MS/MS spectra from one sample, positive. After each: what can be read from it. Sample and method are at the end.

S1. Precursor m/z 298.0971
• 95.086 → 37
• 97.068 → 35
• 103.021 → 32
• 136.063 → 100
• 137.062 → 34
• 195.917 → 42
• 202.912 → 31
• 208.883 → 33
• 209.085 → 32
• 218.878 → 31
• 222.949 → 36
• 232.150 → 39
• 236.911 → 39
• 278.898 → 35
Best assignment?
[M+H]+ of C11H15N5O3S; a weak lead is 5'-methylthioadenosine, CSCC1OC(n2cnc3c(N)ncnc32)C(O)C1O or something close to it. Some main peaks are unassigned, so the spectrum may be mixed. It comes off at 149 s.

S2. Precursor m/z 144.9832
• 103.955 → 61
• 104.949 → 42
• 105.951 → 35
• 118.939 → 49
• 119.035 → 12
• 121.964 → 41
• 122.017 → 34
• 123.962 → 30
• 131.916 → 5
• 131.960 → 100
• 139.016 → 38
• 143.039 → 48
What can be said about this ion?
Ion formula probably C5H2N2NaS+. The call may need more than this one scan. Some main peaks are unassigned, so the spectrum may be mixed. It comes off at 388 s.

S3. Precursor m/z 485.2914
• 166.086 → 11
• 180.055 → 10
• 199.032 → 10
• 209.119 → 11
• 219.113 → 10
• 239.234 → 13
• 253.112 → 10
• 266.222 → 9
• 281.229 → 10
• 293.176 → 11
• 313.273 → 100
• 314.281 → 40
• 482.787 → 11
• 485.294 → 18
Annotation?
Probably LPG 16:0, C22H45O9P, as [M+H]+. Confidence 0.75. It comes off at 420 s.
Annotated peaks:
313.273 C19H37O3+
239.234 C16H31O+
219.113 C10H20O3P+
209.119 C12H17O3+

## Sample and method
Listed for the study as a whole: Acropora, Porites
Instrument: maXis
Extract: 70% methanol
Method: maXis qTOF positive mode
Transect sample: D
Material: coral or algae tissue disc
Setting: Malden island
Project: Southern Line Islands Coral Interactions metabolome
